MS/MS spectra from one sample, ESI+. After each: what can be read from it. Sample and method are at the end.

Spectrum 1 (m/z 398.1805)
(171.1159 27)  (215.1071 27)[C14H15O2+]  (229.1227 32)[C15H17O2+]  (257.1176 27)[C16H17O3+]  (257.1546 27)[C17H21O2+]  (271.1334 33)[C17H19O3+]  (275.1279 27)[C16H19O4+]  (285.1124 28)[C17H17O4+]  (285.1491 31)[C18H21O3+]  (289.1436 44)[C17H21O4+]  (299.1281 26)[C18H19O4+]  (299.1643 52)  (303.1225 53)[C17H19O5+]  (303.1591 31)[C18H23O4+]  (317.1382 64)[C18H21O5+]  (317.1749 54)  (321.1330 32)[C17H21O6+]  (327.1593 37)  (331.1211 28)  (335.1491 70)[C18H23O6+]  (335.1862 45)  (345.1326 53)[C19H21O6+]  (345.1704 75)  (349.1313 27)  (363.1431 98)[C19H23O7+]  (363.1806 100)  (381.1507 76)  (381.1980 48)
What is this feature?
Ion C19H28NO8+, likely [M+NH4]+ of C19H24O8; structure open. Elutes at 6.3 min.

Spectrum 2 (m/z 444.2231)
(96.0571 21)  (107.0856 20)[C8H11+]  (135.0801 19)[C9H11O+]  (222.9618 100)  (245.1174 16)  (299.1283 25)[C18H19O4+]  (303.1586 21)[C18H23O4+]  (317.1388 16)[C18H21O5+]  (331.1172 17)[C18H19O6+]  (331.1540 29)[C19H23O5+]  (335.1492 18)[C18H23O6+]  (345.1324 18)  (345.1709 16)[C20H25O5+]  (349.1275 17)[C18H21O7+]  (349.1640 25)[C19H25O6+]  (359.1482 17)[C20H23O6+]  (363.1422 20)  (363.1813 25)[C20H27O6+]  (367.1779 17)  (377.1215 19)  (377.1603 25)[C20H25O7+]  (381.1520 18)  (381.1934 16)  (391.1377 19)  (391.1780 28)  (395.1707 23)[C20H27O8+]  (409.1454 24)  (409.1920 45)
Annotation?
Ion C21H34NO9+, likely [M+NH4]+ of C21H30O9; structure open. Elutes at 6.6 min.

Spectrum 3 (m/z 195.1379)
(79.0545 12)[C6H7+]  (81.0700 8)[C6H9+]  (89.0598 25)  (91.0542 12)[C7H7+]  (93.0698 24)[C7H9+]  (95.0492 99)[C6H7O+]  (95.0856 11)[C7H11+]  (97.0647 8)[C6H9O+]  (99.0439 9)[C5H7O2+]  (107.0856 33)[C8H11+]  (109.0647 12)[C7H9O+]  (109.1013 14)[C8H13+]  (119.0858 22)[C9H11+]  (121.0648 14)[C8H9O+]  (121.1013 20)[C9H13+]  (123.0805 7)[C8H11O+]  (131.0859 10)[C10H11+]  (133.1011 17)[C10H13+]  (135.0804 25)[C9H11O+]  (135.1169 39)[C10H15+]  (137.0961 82)[C9H13O+]  (149.0963 14)[C10H13O+]  (149.1324 16)[C11H17+]  (153.0911 47)[C9H13O2+]  (159.1169 26)[C12H15+]  (163.0391 100)  (177.1275 40)[C12H17O+]  (195.1376 64)[C12H19O2+ (precursor)]
Annotation?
Ion formula C12H19O2+; adduct and structure open. Elutes at 7.3 min.

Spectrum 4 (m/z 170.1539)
(79.0545 4)[C6H7+]  (81.0701 17)[C6H9+]  (82.0734 12)  (83.0854 4)[C6H11+]  (86.0602 6)[C4H8NO+]  (86.0967 22)[C5H12N+]  (93.0701 8)[C7H9+]  (95.0857 13)[C7H11+]  (97.0649 11)[C6H9O+]  (97.1015 6)[C7H13+]  (100.0760 12)[C5H10NO+]  (107.0858 11)[C8H11+]  (109.0651 4)  (109.1010 4)[C8H13+]  (110.0683 6)  (110.1045 8)  (111.1169 7)[C8H15+]  (113.0598 14)  (114.0632 21)  (114.0918 5)[C6H12NO+]  (124.1204 48)  (128.1075 8)[C7H14NO+]  (128.9714 4)  (135.1172 18)[C10H15+]  (146.9823 5)  (152.1154 31)  (153.1279 21)[C10H17O+]  (170.1540 100)[C10H20NO+ (precursor)]
What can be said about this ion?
Ion formula C10H20NO+; adduct and structure open. Elutes at 7.5 min.

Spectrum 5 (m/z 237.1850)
(81.0701 7)[C6H9+]  (93.0699 7)[C7H9+]  (95.0855 10)[C7H11+]  (99.0441 11)[C5H7O2+]  (105.0336 100)[C7H5O+]  (105.0700 6)[C8H9+]  (107.0856 10)[C8H11+]  (109.1012 8)[C8H13+]  (119.0855 7)[C9H11+]  (121.1011 10)[C9H13+]  (123.1167 6)[C9H15+]  (133.1013 6)[C10H13+]  (135.1169 6)[C10H15+]  (145.1013 6)  (151.1118 13)[C10H15O+]  (159.1169 13)[C12H15+]  (161.1325 15)[C12H17+]  (163.0754 58)  (163.1117 5)[C11H15O+]  (167.1431 12)[C11H19O+]  (177.0735 5)  (177.1275 12)[C12H17O+]  (179.1431 78)[C12H19O+]  (192.1381 6)  (201.1641 8)[C15H21+]  (219.1399 6)  (219.1744 12)[C15H23O+]  (237.1849 47)[C15H25O2+ (precursor)]
Identity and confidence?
Ion C15H25O2+, likely [M+H]+ of C15H24O2; structure open. Elutes at 8.9 min.

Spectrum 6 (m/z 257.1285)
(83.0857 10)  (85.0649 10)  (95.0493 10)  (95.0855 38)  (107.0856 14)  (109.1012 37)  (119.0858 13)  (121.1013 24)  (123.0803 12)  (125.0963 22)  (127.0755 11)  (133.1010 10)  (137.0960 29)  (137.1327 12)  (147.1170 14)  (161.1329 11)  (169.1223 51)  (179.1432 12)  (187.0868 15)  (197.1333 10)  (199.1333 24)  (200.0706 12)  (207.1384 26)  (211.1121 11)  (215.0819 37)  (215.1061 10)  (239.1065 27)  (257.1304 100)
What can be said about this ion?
Ranked ion formulas (unconfirmed): C15H17N2O2+ (79% of fragment height). If right, neutral C15H16N2O2, [M+H]+. If C15H17N2O2+: fragments: 215.1061 C14H15O2+, 215.0819 C12H11N2O2+, 200.0706 C12H10NO2+, 187.0868 C11H11N2O+, 161.1329 C12H17+, 147.1170 C11H15+, 137.0960 C9H13O+, 133.1010 C10H13+, 127.0755 C7H11O2+, 125.0963 C8H13O+, 123.0803 C8H11O+, 121.1013 C9H13+, 119.0858 C9H11+, 109.1012 C8H13+, 107.0856 C8H11+, 95.0855 C7H11+, 95.0493 C6H7O+, 85.0649 C5H9O+, 83.0857 C6H11+. Losses from the precursor: C3H6 to 215.0819. Elutes at 9.0 min.

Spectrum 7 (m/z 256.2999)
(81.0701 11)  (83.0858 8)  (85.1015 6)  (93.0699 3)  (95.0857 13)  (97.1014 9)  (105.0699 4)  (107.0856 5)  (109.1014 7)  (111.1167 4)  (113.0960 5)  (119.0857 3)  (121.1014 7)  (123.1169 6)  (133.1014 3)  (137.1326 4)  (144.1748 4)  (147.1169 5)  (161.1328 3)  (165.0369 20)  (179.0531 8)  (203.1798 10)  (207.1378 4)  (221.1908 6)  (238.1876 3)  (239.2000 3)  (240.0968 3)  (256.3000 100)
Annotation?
Best ion formula, uncertain: C17H38N+. This spectrum alone may not be enough to confirm it. Elutes at 9.6 min.

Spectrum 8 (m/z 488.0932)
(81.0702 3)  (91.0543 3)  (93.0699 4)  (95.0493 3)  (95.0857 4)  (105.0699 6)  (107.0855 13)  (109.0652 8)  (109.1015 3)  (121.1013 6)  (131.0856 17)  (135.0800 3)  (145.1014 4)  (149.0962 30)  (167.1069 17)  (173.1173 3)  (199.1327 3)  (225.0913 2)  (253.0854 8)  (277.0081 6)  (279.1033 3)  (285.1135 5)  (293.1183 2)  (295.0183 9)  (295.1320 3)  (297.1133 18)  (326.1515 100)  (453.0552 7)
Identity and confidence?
Fragments with one fitting formula: 167.1069 C10H15O2+, 149.0962 C10H13O+, 131.0856 C10H11+, 121.1013 C9H13+, 109.0652 C7H9O+, 107.0855 C8H11+, 105.0699 C8H9+. Elutes at 9.7 min.

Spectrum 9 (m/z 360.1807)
(81.0700 40)[C6H9+]  (93.0699 27)[C7H9+]  (95.0858 53)[C7H11+]  (97.0647 29)[C6H9O+]  (107.0855 33)[C8H11+]  (109.1013 60)[C8H13+]  (119.0853 28)[C9H11+]  (121.1013 35)[C9H13+]  (123.0803 31)[C8H11O+]  (123.1167 22)[C9H15+]  (125.0959 24)[C8H13O+]  (135.0802 22)[C9H11O+]  (135.1169 23)[C10H15+]  (137.0961 25)[C9H13O+]  (139.0759 25)[C8H11O2+]  (149.0962 25)[C10H13O+]  (154.1226 100)[C9H16NO+]  (172.1330 99)[C9H18NO2+]  (187.1487 23)[C14H19+]  (197.1165 21)[C11H17O3+]  (251.1644 55)[C15H23O3+]  (293.2110 29)  (297.1852 29)  (311.1859 43)  (315.1955 23)  (325.1808 30)  (342.3166 33)  (343.1899 27)
What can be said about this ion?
Best ion formula, uncertain: C20H26NO5+. Elutes at 10.0 min.

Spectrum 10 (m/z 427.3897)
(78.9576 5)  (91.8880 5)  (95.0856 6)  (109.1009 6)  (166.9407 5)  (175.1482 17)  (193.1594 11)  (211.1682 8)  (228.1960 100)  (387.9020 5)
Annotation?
Ranked ion formulas (unconfirmed): C25H51N2O3+ (56% of fragment height). If right, neutral C25H50N2O3, [M+H]+. If C25H51N2O3+: peaks explained: 228.1960 C13H26NO2+, 193.1594 C13H21O+, 175.1482 C13H19+, 109.1009 C8H13+, 95.0856 C7H11+. Elutes at 11.3 min.

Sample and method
Source given for the study: environmental samples
Instrument: Q Exactive
Material: reef water dissolved organic matter
Setting: coral reef
Dataset: Moorea2021 Diel PearlJam Recharge
